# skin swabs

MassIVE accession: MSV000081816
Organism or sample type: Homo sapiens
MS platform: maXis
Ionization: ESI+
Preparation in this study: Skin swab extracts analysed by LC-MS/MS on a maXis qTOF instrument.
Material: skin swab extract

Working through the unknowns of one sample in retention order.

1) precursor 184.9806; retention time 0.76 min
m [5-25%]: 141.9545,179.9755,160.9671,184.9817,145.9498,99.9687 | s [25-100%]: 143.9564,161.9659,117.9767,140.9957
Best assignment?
Reads as inorganic or metal-containing ion.

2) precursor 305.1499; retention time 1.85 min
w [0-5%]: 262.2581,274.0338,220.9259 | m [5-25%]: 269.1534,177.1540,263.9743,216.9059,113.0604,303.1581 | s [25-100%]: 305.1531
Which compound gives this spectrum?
Best ion formula, uncertain: C19H22NaO2+. Another ion of the same compound would help confirm this.

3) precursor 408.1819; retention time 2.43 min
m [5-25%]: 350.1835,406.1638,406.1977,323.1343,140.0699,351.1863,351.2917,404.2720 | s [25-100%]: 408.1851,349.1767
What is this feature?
Formula candidates: C24H26NO5+ (59% of fragment height). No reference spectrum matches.

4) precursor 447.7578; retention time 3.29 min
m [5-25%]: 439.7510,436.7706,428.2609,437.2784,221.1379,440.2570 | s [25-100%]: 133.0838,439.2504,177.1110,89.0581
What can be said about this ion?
Small ions: 89.0581 C4H9O2+. No formula scored well. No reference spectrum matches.

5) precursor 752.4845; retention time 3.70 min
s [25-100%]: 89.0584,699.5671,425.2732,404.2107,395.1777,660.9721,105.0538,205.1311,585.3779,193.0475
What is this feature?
Small ions: 105.0538 C4H9O3+, 89.0584 C4H9O2+. No formula scored well. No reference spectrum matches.

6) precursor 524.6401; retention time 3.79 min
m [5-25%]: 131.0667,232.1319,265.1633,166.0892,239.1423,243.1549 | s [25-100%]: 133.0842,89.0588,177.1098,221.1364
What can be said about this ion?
Small ions: 89.0588 C4H9O2+. No formula scored well. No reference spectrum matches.

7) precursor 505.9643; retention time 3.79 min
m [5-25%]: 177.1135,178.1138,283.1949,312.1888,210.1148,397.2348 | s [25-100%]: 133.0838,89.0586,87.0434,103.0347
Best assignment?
Small ions: 89.0586 C4H9O2+, 87.0434 C4H7O2+. No formula scored well. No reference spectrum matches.

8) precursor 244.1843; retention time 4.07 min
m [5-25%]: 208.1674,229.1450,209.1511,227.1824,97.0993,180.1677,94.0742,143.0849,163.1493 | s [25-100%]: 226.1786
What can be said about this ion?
Small ions: 163.1493 C12H19+, 97.0993 C7H13+. No formula scored well. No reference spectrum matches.

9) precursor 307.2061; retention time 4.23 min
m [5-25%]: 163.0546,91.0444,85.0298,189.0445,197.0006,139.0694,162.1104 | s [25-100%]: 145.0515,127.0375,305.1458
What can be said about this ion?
Small ions: 85.0298 C4H5O2+. No formula scored well. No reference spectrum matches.

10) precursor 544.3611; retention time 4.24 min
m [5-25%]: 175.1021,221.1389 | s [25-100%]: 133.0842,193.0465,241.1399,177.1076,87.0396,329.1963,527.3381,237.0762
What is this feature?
Losses from the precursor: NH3 to 527.3381. No formula scored well. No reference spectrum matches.

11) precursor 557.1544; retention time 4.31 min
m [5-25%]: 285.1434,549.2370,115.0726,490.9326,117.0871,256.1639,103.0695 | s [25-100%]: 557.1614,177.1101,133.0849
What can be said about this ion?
No formula scored well. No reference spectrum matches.

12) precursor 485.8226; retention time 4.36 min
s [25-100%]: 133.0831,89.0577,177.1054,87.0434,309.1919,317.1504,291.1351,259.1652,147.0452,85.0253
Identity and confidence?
Small ions: 89.0577 C4H9O2+, 87.0434 C4H7O2+. No formula scored well. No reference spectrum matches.

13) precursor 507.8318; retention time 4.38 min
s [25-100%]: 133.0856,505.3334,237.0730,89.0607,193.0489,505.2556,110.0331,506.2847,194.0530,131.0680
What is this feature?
Small ions: 110.0331 C4H4N3O+, 89.0607 C4H9O2+. No formula scored well. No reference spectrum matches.

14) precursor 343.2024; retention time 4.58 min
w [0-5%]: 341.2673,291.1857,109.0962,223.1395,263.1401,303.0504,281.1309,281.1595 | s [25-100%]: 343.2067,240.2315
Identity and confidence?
Formula candidates: C17H31N2O3S+ (48% of fragment height). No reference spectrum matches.

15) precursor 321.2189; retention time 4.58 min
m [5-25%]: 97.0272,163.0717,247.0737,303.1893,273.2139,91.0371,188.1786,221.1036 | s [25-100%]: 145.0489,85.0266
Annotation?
Losses from the precursor: CH4S to 273.2139. Small ions: 91.0371 C3H7O3+. Formula candidates: C16H34O4P+ (55% of fragment height). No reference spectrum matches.

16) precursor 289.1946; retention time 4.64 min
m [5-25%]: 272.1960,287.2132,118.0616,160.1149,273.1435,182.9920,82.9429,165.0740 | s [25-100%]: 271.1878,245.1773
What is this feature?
No formula scored well. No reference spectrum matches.

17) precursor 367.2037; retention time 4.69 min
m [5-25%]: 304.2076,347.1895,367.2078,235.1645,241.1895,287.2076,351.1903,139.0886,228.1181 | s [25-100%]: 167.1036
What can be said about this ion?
Losses from the precursor: C5H8O4 to 235.1645. No formula scored well. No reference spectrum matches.

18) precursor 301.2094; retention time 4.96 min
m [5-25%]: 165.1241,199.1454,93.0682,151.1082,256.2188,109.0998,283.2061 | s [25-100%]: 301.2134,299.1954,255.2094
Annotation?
Formula candidates: C15H29N2O4+ (64% of fragment height). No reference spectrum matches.

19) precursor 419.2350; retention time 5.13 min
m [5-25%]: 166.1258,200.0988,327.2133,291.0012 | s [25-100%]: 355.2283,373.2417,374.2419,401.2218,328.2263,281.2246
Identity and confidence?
Losses from the precursor: H2O to 401.2218. Formula candidates: C23H35N2O3S+ (74% of fragment height). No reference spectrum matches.

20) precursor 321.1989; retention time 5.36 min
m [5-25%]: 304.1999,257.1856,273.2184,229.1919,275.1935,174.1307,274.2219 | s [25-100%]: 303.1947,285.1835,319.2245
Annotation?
Losses from the precursor: CH2O2 to 275.1935. Formula candidates: C14H29N2O6+ (61% of fragment height). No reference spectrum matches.

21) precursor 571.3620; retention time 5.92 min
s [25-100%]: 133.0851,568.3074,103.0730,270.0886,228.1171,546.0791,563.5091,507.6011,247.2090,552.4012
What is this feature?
No formula scored well. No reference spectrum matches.

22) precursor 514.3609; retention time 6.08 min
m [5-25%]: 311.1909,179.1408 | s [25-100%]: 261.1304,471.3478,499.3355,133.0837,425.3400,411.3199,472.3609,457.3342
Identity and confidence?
No formula scored well. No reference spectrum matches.

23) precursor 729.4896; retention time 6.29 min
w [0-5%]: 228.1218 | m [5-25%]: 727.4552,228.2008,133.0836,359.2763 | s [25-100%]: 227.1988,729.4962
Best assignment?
[M+H]+ of C36H72O14; a weak lead is CCCCCCCCCCCC(=O)OCCOCCOCCOCCOCCOCCOCCOCCOCCOCCOCCOCCO or something close to it. This scan alone may not settle the call.
Chance of each structure for C36H72O14 [M+H]+: CCCCCCCCCCCC(=O)OCCOCCOCCOCCOCCOCCOCCOCCOCCOCCOCCOCCO 0.53; other 0.47
Assigned peaks: 729.4962 = C36H73O14+ (precursor); 227.1988 = C14H27O2+

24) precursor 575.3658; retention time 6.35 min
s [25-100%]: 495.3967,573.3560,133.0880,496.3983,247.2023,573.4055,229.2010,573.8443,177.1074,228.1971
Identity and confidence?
Losses from the precursor: HPO3 to 495.3967. No formula scored well. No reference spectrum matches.

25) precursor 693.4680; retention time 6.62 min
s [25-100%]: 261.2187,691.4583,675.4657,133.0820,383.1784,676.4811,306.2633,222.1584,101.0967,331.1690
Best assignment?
Best ion formula, uncertain: C34H70NaO12+. Another ion of the same compound would help confirm this.

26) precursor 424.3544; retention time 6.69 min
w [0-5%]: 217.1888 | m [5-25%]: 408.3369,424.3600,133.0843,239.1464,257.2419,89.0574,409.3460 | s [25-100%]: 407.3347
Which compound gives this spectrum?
Formula candidates: C29H46NO+ (56% of fragment height). Top candidate: [M+H]+ of C29H45NO. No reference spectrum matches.

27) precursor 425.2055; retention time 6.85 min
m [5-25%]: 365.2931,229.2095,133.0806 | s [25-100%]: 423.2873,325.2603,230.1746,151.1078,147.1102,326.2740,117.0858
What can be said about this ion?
No formula scored well. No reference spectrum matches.

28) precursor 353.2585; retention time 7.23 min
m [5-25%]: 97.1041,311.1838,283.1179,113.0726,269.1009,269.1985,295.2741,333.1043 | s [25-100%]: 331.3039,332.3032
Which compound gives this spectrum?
Small ions: 113.0726 C5H9N2O+. No formula scored well. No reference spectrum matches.

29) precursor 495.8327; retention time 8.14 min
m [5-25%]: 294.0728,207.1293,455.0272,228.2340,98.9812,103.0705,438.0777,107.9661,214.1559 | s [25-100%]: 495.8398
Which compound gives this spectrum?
No formula scored well. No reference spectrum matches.

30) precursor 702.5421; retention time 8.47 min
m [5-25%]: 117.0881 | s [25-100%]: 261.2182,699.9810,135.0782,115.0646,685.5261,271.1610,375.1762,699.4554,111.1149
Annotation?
Small ions: 111.1149 C8H15+. No formula scored well. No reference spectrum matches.

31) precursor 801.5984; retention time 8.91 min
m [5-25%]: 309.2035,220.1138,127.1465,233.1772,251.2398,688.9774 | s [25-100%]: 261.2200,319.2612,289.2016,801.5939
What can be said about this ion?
Small ions: 127.1465 C9H19+. No formula scored well. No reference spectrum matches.

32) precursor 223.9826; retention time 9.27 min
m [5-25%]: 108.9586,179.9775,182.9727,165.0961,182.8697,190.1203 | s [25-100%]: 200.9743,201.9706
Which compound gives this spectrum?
Reads as inorganic or metal-containing ion. This scan alone may not settle the call.

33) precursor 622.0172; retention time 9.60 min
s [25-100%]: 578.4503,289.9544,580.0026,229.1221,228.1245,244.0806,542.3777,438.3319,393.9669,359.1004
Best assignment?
Losses from the precursor: C2H2O to 580.0026. No formula scored well. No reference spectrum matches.
